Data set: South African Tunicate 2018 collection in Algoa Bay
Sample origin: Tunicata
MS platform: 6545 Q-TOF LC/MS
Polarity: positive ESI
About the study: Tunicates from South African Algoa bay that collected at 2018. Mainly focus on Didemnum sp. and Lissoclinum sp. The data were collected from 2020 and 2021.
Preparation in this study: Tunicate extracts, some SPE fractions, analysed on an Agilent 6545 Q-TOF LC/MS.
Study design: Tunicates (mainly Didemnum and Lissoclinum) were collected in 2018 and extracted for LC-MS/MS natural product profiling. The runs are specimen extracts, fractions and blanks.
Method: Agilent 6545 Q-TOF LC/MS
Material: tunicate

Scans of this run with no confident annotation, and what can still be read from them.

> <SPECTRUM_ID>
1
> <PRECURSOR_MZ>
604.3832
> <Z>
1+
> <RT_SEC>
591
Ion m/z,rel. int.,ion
87.0442,167,C4H7O2+
163.0739,42,
177.1264,215,C12H17O+ (*Cc1cc(C)c(O)c(C(C)(C)C)c1)
207.1004,773,C12H15O3+
208.1053,139,
219.1364,45,
263.1634,1000,C16H23O3+ (*CCOC(=O)CCc1cc(C)c(O)c(C(C)(C)C)c1)
264.1665,293,
265.1711,49,
475.2309,119,C26H35O8+ (loss of C8H19N)
604.3828,72,precursor
Likely Cc1cc(CCC(=O)OCCOCCOCCOC(=O)CCc2cc(C)c(O)c(C(C)(C)C)c2)cc(C(C)(C)C)c1O (C34H50O8, [M+NH4]+).
Structure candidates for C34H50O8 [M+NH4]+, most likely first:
  Cc1cc(CCC(=O)OCCOCCOCCOC(=O)CCc2cc(C)c(O)c(C(C)(C)C)c2)cc(C(C)(C)C)c1O 0.74
  Cc1cc(O)c(C(C)(C)C)cc1CCC(=O)OCCOCCOCCOC(=O)CCc1cc(C(C)(C)C)c(O)cc1C 0.05
  none of these 0.21

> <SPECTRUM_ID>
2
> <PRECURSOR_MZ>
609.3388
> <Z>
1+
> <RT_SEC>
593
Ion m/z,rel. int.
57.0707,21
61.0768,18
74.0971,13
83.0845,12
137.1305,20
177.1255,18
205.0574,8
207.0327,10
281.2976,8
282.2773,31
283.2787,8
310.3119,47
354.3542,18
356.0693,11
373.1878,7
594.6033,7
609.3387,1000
Best ion formula, uncertain: C34H50NaO8+. This scan alone may not settle the call.

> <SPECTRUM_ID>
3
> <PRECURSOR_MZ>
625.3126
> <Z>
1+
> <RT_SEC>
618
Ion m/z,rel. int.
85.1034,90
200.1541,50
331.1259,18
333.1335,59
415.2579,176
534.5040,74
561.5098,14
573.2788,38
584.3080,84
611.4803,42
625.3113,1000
Best ion formula, uncertain: C34H50KO8+. This ion alone may not settle the call.

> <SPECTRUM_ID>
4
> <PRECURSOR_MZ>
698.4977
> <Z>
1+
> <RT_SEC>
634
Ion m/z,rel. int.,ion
119.0851,1000,C9H11+
120.0886,152,
413.3240,55,C24H45O5+
681.4717,311,C42H65O7+ (loss of NH3)
682.4752,222,
683.4752,57,
Ion C42H68NO7+, likely [M+NH4]+ of C42H64O7; structure open.
Structure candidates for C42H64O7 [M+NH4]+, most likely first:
  CCCCCCCCCCCCCCCCCC(=O)OCC(O)C1OC(c2ccc(C)c(C)c2)OC2COC(c3ccc(C)c(C)c3)OC21 0.33
  none of these 0.67

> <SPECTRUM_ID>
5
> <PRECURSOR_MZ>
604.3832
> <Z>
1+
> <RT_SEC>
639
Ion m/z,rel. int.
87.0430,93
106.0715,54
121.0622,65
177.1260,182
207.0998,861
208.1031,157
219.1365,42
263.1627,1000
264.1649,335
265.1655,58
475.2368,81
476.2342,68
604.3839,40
Best ion formula, uncertain: C34H54NO8+. This scan alone may not settle the call.

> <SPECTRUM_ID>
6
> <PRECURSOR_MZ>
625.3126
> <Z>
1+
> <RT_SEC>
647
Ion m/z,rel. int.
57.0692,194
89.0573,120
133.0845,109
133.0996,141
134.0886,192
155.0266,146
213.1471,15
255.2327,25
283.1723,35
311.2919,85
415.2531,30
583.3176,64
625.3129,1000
Best ion formula, uncertain: C34H50KO8+. This ion alone may not settle the call.

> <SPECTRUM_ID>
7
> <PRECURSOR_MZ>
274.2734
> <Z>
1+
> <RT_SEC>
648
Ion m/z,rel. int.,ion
57.0692,1000,C4H9+
57.3472,58,
71.0860,214,C5H11+
88.0753,161,C4H10NO+ (loss of C12H26O)
The ion is C16H36NO2+.

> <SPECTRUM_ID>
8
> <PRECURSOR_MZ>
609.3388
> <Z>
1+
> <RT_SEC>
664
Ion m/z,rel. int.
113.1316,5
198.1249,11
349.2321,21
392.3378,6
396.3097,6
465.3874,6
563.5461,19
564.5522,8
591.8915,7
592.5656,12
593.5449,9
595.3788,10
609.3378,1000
Best ion formula, uncertain: C34H50NaO8+. This scan alone may not settle the call.

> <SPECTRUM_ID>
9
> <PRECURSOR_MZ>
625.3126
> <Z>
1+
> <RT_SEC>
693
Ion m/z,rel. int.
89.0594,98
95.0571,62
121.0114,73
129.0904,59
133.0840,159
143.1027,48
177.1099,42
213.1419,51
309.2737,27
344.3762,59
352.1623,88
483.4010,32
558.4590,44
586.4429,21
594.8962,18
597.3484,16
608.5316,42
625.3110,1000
Best ion formula, uncertain: C34H50KO8+. This ion alone may not settle the call.

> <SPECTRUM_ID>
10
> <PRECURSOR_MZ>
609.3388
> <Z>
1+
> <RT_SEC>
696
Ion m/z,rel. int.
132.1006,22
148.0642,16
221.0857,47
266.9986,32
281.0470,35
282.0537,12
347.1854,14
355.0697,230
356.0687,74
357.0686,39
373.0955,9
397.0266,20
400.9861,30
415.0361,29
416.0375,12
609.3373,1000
Reads as siloxane background ion.

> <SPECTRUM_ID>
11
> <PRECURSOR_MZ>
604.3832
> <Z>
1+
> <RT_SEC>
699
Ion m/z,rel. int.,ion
87.0433,87,C4H7O2+
121.0652,49,C8H9O+
122.0666,75,
177.1247,338,
178.1305,54,
207.1003,897,C12H15O3+
208.1041,224,
219.1366,158,C14H19O2+ (*C(=O)CCc1cc(C)c(O)c(C(C)(C)C)c1)
263.1631,1000,C16H23O3+ (*CCOC(=O)CCc1cc(C)c(O)c(C(C)(C)C)c1)
264.1665,221,
265.1697,50,
475.2313,235,C26H35O8+ (loss of C8H19N)
604.3787,62,precursor
Likely Cc1cc(CCC(=O)OCCOCCOCCOC(=O)CCc2cc(C)c(O)c(C(C)(C)C)c2)cc(C(C)(C)C)c1O (C34H50O8, [M+NH4]+). Class: Benzene and substituted derivatives.
Structure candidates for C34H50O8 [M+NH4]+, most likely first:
  Cc1cc(CCC(=O)OCCOCCOCCOC(=O)CCc2cc(C)c(O)c(C(C)(C)C)c2)cc(C(C)(C)C)c1O 0.73
  Cc1cc(O)c(C(C)(C)C)cc1CCC(=O)OCCOCCOCCOC(=O)CCc1cc(C(C)(C)C)c(O)cc1C 0.05
  none of these 0.22

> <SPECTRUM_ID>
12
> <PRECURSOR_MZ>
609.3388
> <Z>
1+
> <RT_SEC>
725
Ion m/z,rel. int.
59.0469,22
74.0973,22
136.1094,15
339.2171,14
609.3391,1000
Best ion formula, uncertain: C34H50NaO8+. This ion alone may not settle the call.

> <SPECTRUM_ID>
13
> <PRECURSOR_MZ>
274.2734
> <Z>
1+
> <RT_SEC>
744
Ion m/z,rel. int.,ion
57.0712,26,
58.0644,202,C3H8N+
59.0496,141,C3H7O+
70.0649,61,C4H8N+
87.0434,72,C4H7O2+ (loss of C12H29N)
88.0754,259,C4H10NO+ (loss of C12H26O)
102.0937,24,
106.0856,184,C4H12NO2+ (loss of C12H24)
184.1293,94,
185.1381,73,
212.2358,142,
213.2408,42,
230.1371,68,
230.2453,73,
231.2470,37,
256.2607,25,
274.2730,1000,precursor
Tentatively Lauryldiethanolamine, CCCCCCCCCCCCN(CCO)CCO or a related isomer (C16H35NO2, [M+H]+).
Structure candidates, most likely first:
  Lauryldiethanolamine, CCCCCCCCCCCCN(CCO)CCO as [M+H]+ 0.43
  Palmitic acid, CCCCCCCCCCCCCCCC(=O)O as [M+NH4]+ 0.24
  none of these 0.33

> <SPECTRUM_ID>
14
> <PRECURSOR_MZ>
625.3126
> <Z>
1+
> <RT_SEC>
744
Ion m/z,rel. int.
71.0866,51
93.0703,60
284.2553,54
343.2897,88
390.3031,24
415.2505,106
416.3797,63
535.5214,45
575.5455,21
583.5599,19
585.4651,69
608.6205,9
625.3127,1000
Best ion formula, uncertain: C34H50KO8+. This ion alone may not settle the call.

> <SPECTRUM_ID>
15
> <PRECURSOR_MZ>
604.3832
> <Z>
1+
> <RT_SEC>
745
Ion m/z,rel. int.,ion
87.0430,56,C4H7O2+
177.1239,131,
207.1004,507,C12H15O3+
208.1032,48,
263.1630,1000,C16H23O3+ (*CCOC(=O)CCc1cc(C)c(O)c(C(C)(C)C)c1)
264.1666,155,
475.2312,59,C26H35O8+ (loss of C8H19N)
604.3828,40,precursor
Likely Cc1cc(CCC(=O)OCCOCCOCCOC(=O)CCc2cc(C)c(O)c(C(C)(C)C)c2)cc(C(C)(C)C)c1O (C34H50O8, [M+NH4]+). Class: Benzene and substituted derivatives.
Structure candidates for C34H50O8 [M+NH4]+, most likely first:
  Cc1cc(CCC(=O)OCCOCCOCCOC(=O)CCc2cc(C)c(O)c(C(C)(C)C)c2)cc(C(C)(C)C)c1O 0.73
  Cc1cc(O)c(C(C)(C)C)cc1CCC(=O)OCCOCCOCCOC(=O)CCc1cc(C(C)(C)C)c(O)cc1C 0.05
  none of these 0.22
